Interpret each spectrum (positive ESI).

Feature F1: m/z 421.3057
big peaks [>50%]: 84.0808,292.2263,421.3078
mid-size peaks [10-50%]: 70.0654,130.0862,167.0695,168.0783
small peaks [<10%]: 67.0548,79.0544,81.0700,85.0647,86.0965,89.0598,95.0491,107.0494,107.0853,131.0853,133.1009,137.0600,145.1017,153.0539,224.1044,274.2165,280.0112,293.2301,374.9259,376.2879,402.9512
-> Best ion formula, uncertain: C24H41N2O4+. A better scan would help confirm this. Confidence 0.72. RT 3.3 min.
Peak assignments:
- 70.0654: C4H8N+
- 84.0808: C5H10N+
- 86.0965: C5H12N+
- 130.0862: C6H12NO2+
- 167.0695: C9H11O3+
- 168.0783: C9H12O3+•
- 274.2165: C18H28NO+
- 292.2263: C18H30NO2+
- 421.3078: C24H41N2O4+ precursor

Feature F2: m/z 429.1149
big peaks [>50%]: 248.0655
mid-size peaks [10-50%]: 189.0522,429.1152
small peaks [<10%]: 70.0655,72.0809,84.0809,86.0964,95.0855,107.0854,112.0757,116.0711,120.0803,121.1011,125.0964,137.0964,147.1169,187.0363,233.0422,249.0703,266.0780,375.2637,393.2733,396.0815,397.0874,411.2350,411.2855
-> Low-mass fragments fit 86.0964 C5H12N+, 72.0809 C4H10N+, 70.0655 C4H8N+. RT 3.3 min.

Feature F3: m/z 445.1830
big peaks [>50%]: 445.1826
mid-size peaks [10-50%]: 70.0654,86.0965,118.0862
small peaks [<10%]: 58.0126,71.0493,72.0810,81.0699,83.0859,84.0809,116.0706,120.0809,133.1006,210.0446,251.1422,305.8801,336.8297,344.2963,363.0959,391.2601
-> Low-mass fragments fit 133.1006 C10H13+, 120.0809 C8H10N+, 118.0862 C5H12NO2+, 116.0706 C5H10NO2+, 86.0965 C5H12N+, 84.0809 C5H10N+, 83.0859 C6H11+, 81.0699 C6H9+, 72.0810 C4H10N+, 71.0493 C4H7O+, 70.0654 C4H8N+. Often a marker: 120.0809 (phenylalanine immonium), 86.0965 (leucine or isoleucine immonium), 84.0809 (lysine or pipecolate immonium); isomers are possible. RT 3.3 min.

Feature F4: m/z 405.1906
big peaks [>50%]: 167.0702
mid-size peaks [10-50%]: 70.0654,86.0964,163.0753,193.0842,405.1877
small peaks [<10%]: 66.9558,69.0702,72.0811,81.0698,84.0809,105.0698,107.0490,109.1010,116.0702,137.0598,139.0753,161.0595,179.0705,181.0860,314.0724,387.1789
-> Low-mass fragments fit 107.0490 C7H7O+, 86.0964 C5H12N+, 84.0809 C5H10N+, 72.0811 C4H10N+, 70.0654 C4H8N+. Tentative formulas, best first: C23H25N4O3+, score 0.10. RT 3.3 min.

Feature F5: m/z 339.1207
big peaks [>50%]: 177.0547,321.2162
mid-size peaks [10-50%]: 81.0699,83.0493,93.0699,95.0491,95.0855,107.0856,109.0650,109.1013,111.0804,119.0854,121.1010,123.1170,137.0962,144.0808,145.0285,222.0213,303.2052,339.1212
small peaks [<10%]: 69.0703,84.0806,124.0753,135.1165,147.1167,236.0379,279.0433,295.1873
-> Low-mass fragments fit 147.1167 C11H15+, 144.0808 C10H10N+, 137.0962 C9H13O+, 135.1165 C10H15+, 123.1170 C9H15+, 121.1010 C9H13+, 119.0854 C9H11+, 111.0804 C7H11O+, 109.1013 C8H13+, 109.0650 C7H9O+, 107.0856 C8H11+, 95.0855 C7H11+, 95.0491 C6H7O+, 93.0699 C7H9+, 84.0806 C5H10N+, 83.0493 C5H7O+, 81.0699 C6H9+, 69.0703 C5H9+. RT 3.3 min.

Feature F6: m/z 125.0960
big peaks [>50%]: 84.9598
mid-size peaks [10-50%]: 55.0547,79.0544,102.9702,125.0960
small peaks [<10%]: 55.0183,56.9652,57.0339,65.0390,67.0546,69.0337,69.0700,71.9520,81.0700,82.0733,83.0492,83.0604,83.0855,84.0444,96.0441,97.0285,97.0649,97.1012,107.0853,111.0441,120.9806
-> Ion C8H13O+, likely [M+H]+ of C8H12O; structure open. Some main peaks are unassigned, so the spectrum may be mixed. RT 3.3 min.

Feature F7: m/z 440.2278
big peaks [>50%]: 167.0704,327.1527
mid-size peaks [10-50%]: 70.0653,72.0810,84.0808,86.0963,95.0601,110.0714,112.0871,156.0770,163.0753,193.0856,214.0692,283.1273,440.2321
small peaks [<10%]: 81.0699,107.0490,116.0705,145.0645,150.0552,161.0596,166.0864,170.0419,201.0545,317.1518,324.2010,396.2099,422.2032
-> Best ion formula, uncertain: C22H34NO8+. Confidence 0.58. RT 3.3 min.
Peak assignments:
- 81.0699: C6H9+
- 107.0490: C7H7O+
- 145.0645: C10H9O+
- 150.0552: C8H8NO2+
- 161.0596: C10H9O2+
- 163.0753: C10H11O2+
- 166.0864: C9H12NO2+
- 167.0704: C9H11O3+
- 193.0856: C11H13O3+
- 201.0545: C12H9O3+
- 324.2010: C14H30NO7+
- 440.2321: C22H34NO8+ precursor

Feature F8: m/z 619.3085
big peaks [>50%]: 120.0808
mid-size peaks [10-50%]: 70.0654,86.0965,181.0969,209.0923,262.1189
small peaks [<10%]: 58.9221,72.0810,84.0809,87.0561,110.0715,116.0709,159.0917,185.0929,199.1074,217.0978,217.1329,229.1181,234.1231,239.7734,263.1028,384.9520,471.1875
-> Ion C29H43N6O9+, likely [M+H]+ of C29H42N6O9; structure open. Likely class: Polypeptides. Confidence 0.90. RT 3.3 min.
Peak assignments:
- 70.0654: C4H8N+
- 84.0809: C5H10N+
- 86.0965: C5H12N+
- 116.0709: C5H10NO2+
- 120.0808: C8H10N+
- 159.0917: C10H11N2+
- 181.0969: C9H13N2O2+
- 209.0923: C10H13N2O3+
- 217.0978: C12H13N2O2+
- 217.1329: C13H17N2O+
- 229.1181: C10H17N2O4+
- 262.1189: C13H16N3O3+
- 471.1875: C23H27N4O7+

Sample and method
Organism or sample type: Homo sapiens
Instrument: Q Exactive
Preparation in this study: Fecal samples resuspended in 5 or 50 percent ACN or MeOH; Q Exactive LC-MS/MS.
Material: feces
Extract: 5% acetonitrile
Study: Fecal characterization test dataset
